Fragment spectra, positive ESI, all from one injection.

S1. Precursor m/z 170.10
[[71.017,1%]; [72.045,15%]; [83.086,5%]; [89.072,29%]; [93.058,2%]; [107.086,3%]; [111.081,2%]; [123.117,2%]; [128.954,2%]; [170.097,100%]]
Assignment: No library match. Formula: undetermined. Low-mass fragments fit 123.117 C9H15+, 107.086 C8H11+, 83.086 C6H11+. Elutes at 2413 s.

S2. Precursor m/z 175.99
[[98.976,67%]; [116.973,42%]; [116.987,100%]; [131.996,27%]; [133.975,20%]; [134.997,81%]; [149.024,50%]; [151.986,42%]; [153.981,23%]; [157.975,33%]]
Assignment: Likely inorganic or metal-containing ion. Elutes at 2413 s.

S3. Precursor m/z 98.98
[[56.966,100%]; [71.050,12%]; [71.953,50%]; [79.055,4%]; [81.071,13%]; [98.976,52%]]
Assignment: Likely inorganic or metal-containing ion. Elutes at 2415 s.

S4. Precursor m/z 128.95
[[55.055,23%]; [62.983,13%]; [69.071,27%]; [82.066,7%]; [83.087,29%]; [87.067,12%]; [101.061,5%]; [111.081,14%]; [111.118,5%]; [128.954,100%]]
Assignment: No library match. Formula: undetermined. Elutes at 2416 s.

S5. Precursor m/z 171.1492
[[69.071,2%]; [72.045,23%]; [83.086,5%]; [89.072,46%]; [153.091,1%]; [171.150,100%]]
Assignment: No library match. Formula: undetermined. Low-mass fragments fit 89.072 C3H9N2O+, 83.086 C6H11+. Elutes at 2417 s.

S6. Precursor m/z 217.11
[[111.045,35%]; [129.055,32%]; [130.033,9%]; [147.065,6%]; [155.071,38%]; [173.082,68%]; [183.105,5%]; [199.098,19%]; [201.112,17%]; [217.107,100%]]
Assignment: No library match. Formula: undetermined. Elutes at 2417 s.

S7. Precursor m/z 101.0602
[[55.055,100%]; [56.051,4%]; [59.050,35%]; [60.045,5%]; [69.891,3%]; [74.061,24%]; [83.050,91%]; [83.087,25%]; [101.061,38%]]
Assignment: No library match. Formula: undetermined. Low-mass fragments fit 83.050 C5H7O+. Elutes at 2419 s.

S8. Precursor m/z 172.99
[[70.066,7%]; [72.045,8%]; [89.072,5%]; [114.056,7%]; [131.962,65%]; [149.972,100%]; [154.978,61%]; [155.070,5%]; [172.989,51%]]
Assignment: Likely inorganic or metal-containing ion. Elutes at 2420 s.

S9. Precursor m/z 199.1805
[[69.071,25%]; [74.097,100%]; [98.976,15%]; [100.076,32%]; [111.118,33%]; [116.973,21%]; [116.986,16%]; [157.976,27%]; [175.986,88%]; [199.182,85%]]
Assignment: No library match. Formula: undetermined. Low-mass fragments fit 111.118 C8H15+, 100.076 C5H10NO+. Elutes at 2421 s.

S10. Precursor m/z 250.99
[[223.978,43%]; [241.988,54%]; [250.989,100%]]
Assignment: Likely inorganic or metal-containing ion. Elutes at 2427 s.

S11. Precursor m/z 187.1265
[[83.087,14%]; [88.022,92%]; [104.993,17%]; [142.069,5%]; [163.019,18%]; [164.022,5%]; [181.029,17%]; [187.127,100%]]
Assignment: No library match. Formula: undetermined. Low-mass fragments fit 83.087 C6H11+. Elutes at 2434 s.

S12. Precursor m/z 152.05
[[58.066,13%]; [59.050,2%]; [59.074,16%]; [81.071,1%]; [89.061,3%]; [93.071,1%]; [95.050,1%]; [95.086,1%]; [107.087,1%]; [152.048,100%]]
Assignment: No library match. Formula: undetermined. Low-mass fragments fit 89.061 C4H9O2+. Often a marker: 89.061 (polyethylene glycol unit); isomers are possible. Elutes at 2435 s.

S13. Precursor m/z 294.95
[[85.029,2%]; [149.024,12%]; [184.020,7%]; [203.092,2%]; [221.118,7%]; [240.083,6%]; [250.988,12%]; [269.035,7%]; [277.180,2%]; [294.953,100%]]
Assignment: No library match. Formula: undetermined. Low-mass fragments fit 85.029 C4H5O2+. Elutes at 2435 s.

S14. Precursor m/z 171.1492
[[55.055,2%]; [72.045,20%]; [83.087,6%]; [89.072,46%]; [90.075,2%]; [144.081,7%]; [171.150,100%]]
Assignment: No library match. Formula: undetermined. Low-mass fragments fit 89.072 C3H9N2O+, 83.087 C6H11+. Elutes at 2438 s.

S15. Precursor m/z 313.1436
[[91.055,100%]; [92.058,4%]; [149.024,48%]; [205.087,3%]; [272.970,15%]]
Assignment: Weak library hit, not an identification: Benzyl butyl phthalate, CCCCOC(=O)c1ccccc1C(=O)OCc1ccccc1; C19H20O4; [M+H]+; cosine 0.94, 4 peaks. Formula: undetermined. Low-mass fragments fit 91.055 C7H7+. Often a marker: 91.055 (benzyl or tropylium); isomers are possible. Elutes at 2441 s.

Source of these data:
Mass spectrometer: Q Exactive
Preparation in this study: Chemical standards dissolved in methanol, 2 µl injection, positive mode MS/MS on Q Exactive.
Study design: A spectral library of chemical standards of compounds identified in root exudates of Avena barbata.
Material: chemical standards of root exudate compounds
Run type: standard
Extract: methanol
Method: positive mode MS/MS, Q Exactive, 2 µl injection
Title: Library of exudate compounds
Repository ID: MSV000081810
